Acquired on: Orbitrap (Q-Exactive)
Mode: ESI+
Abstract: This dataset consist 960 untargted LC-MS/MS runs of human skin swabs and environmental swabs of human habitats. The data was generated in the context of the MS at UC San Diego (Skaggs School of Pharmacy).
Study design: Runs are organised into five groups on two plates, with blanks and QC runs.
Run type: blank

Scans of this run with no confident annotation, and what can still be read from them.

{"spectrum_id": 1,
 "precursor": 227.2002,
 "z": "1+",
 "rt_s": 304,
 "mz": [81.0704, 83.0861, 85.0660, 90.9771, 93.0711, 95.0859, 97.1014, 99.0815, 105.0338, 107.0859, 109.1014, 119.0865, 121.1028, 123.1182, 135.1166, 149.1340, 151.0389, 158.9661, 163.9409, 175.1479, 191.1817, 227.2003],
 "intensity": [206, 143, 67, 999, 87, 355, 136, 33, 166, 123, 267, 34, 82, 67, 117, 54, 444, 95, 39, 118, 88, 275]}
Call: Ion C14H27O2+, likely [M+H]+ of C14H26O2; structure open.

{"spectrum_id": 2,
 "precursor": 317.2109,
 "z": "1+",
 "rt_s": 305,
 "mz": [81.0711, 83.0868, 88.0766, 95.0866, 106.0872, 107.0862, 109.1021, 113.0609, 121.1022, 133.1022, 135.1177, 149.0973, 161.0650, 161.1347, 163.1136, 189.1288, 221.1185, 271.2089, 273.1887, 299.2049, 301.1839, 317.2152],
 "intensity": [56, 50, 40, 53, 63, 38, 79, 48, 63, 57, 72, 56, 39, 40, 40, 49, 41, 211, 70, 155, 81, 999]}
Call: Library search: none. No formula scored well. By mass alone: 135.1177 C10H15+, 133.1022 C10H13+, 121.1022 C9H13+, 109.1021 C8H13+, 107.0862 C8H11+, 106.0872 C4H12NO2+, 88.0766 C4H10NO+.

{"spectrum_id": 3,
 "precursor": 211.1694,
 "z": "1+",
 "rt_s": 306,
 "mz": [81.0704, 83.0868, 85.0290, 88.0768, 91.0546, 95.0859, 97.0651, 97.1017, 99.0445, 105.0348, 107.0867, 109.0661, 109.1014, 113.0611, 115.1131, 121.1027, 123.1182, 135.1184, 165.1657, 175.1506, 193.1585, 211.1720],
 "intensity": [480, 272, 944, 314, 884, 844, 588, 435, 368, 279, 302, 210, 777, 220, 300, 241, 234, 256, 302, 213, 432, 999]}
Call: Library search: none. No formula scored well. Precursor loses H2O to 193.1585, CH2O2 to 165.1657. By mass alone: 109.1014 C8H13+, 99.0445 C5H7O2+, 97.1017 C7H13+, 97.0651 C6H9O+, 95.0859 C7H11+, 85.0290 C4H5O2+, 81.0704 C6H9+.

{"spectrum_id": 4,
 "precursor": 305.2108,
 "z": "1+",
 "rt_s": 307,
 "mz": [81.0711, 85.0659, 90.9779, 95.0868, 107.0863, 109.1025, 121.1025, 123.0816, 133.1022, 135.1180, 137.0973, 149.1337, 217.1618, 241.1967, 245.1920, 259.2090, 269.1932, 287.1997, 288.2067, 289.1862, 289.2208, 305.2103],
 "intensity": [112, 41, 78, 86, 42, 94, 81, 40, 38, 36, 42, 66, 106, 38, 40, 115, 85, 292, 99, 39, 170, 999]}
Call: The ion is C19H29O3+.

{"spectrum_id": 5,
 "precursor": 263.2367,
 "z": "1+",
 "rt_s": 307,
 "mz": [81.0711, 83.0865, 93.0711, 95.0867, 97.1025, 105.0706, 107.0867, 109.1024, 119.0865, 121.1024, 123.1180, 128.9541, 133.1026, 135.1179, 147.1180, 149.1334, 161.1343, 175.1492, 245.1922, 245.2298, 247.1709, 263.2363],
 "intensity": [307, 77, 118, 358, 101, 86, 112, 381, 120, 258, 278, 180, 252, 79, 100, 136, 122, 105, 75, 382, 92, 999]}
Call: The ion is C18H31O+. This scan alone may not settle the call. Confidence 0.98.
Assigned peaks: 81.0711: C6H9+; 83.0865: C6H11+; 93.0711: C7H9+; 95.0867: C7H11+; 105.0706: C8H9+; 107.0867: C8H11+; 109.1024: C8H13+; 119.0865: C9H11+; 121.1024: C9H13+; 123.1180: C9H15+; 135.1179: C10H15+; 147.1180: C11H15+; 149.1334: C11H17+; 175.1492: C13H19+; 263.2363: precursor

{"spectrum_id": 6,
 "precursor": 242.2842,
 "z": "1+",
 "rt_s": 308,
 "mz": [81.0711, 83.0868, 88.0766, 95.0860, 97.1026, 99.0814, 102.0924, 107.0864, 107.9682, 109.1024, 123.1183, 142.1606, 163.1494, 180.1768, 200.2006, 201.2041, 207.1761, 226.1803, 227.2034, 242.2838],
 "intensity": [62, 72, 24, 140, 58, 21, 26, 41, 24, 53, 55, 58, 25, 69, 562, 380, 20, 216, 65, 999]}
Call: Tentative composition C16H36N+. This scan alone may not settle the call. Much of the strong signal is not assigned to this ion.

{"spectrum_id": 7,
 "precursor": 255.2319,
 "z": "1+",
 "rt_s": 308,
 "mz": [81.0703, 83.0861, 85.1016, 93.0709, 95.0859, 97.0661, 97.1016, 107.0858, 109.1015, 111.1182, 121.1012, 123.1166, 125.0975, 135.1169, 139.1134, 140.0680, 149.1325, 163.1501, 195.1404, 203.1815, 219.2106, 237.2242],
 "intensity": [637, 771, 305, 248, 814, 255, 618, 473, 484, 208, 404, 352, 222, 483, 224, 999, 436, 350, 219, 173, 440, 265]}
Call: The ion is C16H31O2+. Class: Fatty Acyls. Confidence 1.00.
Assigned peaks: 81.0703: C6H9+; 83.0861: C6H11+; 85.1016: C6H13+; 93.0709: C7H9+; 95.0859: C7H11+; 97.1016: C7H13+; 107.0858: C8H11+; 109.1015: C8H13+; 121.1012: C9H13+; 123.1166: C9H15+; 135.1169: C10H15+; 219.2106: C16H27+

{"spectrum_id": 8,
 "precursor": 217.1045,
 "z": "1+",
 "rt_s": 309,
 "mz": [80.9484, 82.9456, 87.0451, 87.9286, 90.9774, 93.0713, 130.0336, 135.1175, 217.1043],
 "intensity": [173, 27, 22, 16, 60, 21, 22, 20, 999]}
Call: Reads as inorganic or metal-containing ion. Confidence 0.80.

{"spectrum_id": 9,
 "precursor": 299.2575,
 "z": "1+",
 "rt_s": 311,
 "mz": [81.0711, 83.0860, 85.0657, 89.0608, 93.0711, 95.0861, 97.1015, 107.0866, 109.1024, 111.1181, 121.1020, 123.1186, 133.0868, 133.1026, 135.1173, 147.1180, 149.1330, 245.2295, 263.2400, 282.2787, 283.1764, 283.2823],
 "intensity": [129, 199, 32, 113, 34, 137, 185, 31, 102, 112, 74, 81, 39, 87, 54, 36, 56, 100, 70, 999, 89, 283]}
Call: The ion is C18H35O3+. This scan alone may not settle the call.

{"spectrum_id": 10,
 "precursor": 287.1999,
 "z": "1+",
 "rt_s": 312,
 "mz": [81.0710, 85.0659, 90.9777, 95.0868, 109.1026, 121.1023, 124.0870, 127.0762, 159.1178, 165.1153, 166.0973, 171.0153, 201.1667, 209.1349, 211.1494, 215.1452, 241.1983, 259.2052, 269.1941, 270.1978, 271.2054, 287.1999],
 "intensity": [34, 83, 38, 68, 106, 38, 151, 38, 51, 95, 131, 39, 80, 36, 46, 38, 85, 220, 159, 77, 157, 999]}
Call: The ion is C19H27O2+. This scan alone may not settle the call.

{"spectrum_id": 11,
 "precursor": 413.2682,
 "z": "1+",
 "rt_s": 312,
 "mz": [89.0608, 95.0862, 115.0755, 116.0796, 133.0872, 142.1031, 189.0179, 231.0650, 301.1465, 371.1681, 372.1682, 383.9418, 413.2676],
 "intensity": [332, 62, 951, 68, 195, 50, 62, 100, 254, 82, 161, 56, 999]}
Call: Tentative composition C26H37O4+. This scan alone may not settle the call. Confidence 0.72.
Assigned peaks: 95.0862: C7H11+; 115.0755: C6H11O2+; 231.0650: C13H11O4+; 413.2676: precursor

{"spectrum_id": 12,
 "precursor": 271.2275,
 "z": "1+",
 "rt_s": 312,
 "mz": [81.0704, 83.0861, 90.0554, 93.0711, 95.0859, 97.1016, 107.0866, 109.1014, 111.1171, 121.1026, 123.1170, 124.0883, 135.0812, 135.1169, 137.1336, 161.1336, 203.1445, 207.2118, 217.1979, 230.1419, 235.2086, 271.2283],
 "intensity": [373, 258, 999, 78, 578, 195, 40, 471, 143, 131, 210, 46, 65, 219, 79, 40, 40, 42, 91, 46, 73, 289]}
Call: Ion C16H31O3+, likely [M+H]+ of C16H30O3; structure open. Confidence 0.88.
Assigned peaks: 81.0704: C6H9+; 83.0861: C6H11+; 95.0859: C7H11+; 97.1016: C7H13+; 107.0866: C8H11+; 109.1014: C8H13+; 111.1171: C8H15+; 123.1170: C9H15+; 135.0812: C9H11O+; 135.1169: C10H15+; 137.1336: C10H17+; 207.2118: C15H27+; 271.2283: precursor

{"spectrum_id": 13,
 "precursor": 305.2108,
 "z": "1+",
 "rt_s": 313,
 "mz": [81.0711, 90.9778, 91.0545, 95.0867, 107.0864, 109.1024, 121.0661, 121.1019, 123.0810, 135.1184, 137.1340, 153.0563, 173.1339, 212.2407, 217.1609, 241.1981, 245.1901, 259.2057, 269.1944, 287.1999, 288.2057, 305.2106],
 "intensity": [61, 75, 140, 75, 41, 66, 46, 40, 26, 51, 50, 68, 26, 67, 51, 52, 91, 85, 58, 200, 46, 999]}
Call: The ion is C19H29O3+.

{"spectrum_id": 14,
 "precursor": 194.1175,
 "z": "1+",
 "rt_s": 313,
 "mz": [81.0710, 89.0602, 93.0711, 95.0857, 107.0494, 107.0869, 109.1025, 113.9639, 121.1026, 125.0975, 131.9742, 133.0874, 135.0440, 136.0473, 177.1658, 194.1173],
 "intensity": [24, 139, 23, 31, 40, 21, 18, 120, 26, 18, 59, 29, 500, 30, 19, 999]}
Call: The ion is C11H16NO2+. This scan alone may not settle the call. Confidence 0.97.
Assigned peaks: 81.0710: C6H9+; 93.0711: C7H9+; 95.0857: C7H11+; 107.0494: C7H7O+; 135.0440: C8H7O2+; 194.1173: precursor

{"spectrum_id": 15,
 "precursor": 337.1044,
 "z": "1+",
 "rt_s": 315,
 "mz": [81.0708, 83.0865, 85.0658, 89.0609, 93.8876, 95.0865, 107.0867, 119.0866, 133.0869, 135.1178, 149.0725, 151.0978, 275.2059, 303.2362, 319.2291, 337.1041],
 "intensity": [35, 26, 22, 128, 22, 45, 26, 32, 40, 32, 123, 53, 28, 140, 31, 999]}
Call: Tentative composition C18H18NaO5+. This scan alone may not settle the call.

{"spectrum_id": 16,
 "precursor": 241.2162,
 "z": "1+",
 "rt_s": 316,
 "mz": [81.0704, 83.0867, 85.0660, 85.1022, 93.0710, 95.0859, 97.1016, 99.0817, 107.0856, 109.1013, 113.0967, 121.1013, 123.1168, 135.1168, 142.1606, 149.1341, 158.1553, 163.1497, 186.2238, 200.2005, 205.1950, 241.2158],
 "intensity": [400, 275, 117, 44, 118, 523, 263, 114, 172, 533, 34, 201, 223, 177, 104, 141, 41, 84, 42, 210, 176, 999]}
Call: Ion C15H29O2+, likely [M+H]+ of C15H28O2; structure open. Confidence 0.87.
Assigned peaks: 81.0704: C6H9+; 83.0867: C6H11+; 85.0660: C5H9O+; 85.1022: C6H13+; 93.0710: C7H9+; 95.0859: C7H11+; 97.1016: C7H13+; 99.0817: C6H11O+; 107.0856: C8H11+; 109.1013: C8H13+; 113.0967: C7H13O+; 121.1013: C9H13+; 123.1168: C9H15+; 205.1950: C15H25+; 241.2158: precursor

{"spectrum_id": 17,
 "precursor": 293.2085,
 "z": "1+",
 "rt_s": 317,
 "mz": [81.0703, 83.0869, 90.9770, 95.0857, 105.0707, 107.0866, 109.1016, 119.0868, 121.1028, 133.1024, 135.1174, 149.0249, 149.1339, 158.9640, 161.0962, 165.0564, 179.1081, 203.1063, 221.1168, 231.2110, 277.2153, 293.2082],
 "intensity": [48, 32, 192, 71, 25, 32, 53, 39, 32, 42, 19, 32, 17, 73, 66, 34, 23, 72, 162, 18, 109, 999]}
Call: Tentative composition C16H30NaO3+. This ion alone may not settle the call.

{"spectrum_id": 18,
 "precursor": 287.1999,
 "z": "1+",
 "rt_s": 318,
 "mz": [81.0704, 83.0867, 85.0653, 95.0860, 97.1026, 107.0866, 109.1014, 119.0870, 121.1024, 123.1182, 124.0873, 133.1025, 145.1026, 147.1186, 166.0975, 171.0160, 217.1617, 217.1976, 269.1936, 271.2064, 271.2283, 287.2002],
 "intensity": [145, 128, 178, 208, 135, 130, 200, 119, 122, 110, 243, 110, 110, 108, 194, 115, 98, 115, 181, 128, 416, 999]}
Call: Tentative composition C19H27O2+. This scan alone may not settle the call.

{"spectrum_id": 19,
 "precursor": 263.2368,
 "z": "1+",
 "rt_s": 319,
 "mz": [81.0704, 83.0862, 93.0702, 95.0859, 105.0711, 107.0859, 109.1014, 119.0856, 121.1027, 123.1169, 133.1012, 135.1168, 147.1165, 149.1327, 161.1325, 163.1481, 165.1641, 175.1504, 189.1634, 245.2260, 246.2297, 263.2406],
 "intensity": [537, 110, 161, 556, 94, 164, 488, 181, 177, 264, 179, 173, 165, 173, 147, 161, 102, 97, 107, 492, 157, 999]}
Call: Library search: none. Ranked ion formulas (unconfirmed): C18H31O+ 0.96. Under C18H31O+: fragment formulas: 245.2260 C18H29+, 189.1634 C14H21+, 165.1641 C12H21+, 163.1481 C12H19+, 161.1325 C12H17+, 149.1327 C11H17+, 147.1165 C11H15+, 135.1168 C10H15+, 133.1012 C10H13+, 123.1169 C9H15+, 119.0856 C9H11+, 109.1014 C8H13+, 107.0859 C8H11+, 105.0711 C8H9+, 95.0859 C7H11+, 93.0702 C7H9+, 83.0862 C6H11+, 81.0704 C6H9+. Precursor loses H2O to 245.2260.

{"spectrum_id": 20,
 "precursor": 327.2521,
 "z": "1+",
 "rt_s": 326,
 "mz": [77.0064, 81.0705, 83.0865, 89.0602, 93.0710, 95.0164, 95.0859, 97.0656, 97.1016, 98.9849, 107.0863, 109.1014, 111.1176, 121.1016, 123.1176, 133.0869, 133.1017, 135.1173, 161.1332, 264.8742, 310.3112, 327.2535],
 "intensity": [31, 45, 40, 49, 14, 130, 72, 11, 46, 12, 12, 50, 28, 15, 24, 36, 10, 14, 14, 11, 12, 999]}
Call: Tentative composition C19H35O4+. Confidence 0.79.
Assigned peaks: 81.0705: C6H9+; 83.0865: C6H11+; 93.0710: C7H9+; 95.0859: C7H11+; 97.0656: C6H9O+; 97.1016: C7H13+; 107.0863: C8H11+; 109.1014: C8H13+; 111.1176: C8H15+; 121.1016: C9H13+; 123.1176: C9H15+; 133.1017: C10H13+; 135.1173: C10H15+; 161.1332: C12H17+; 327.2535: precursor

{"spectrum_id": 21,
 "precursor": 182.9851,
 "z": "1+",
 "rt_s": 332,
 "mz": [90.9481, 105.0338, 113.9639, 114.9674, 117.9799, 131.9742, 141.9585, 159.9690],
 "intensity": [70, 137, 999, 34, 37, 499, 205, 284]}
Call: Reads as inorganic or metal-containing ion. Confidence 0.80.

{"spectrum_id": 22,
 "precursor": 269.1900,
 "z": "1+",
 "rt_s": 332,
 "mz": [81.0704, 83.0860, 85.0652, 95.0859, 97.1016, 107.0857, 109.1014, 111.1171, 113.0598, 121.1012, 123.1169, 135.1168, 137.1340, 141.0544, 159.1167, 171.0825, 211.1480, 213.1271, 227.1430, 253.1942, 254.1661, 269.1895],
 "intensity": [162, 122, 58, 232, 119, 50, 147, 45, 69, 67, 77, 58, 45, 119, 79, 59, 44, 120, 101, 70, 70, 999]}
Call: Tentative composition C19H25O+. Confidence 0.77.
Assigned peaks: 81.0704: C6H9+; 83.0860: C6H11+; 85.0652: C5H9O+; 95.0859: C7H11+; 97.1016: C7H13+; 107.0857: C8H11+; 109.1014: C8H13+; 111.1171: C8H15+; 121.1012: C9H13+; 123.1169: C9H15+; 135.1168: C10H15+; 159.1167: C12H15+; 211.1480: C16H19+; 213.1271: C15H17O+; 227.1430: C16H19O+; 254.1661: C18H22O+•; 269.1895: precursor
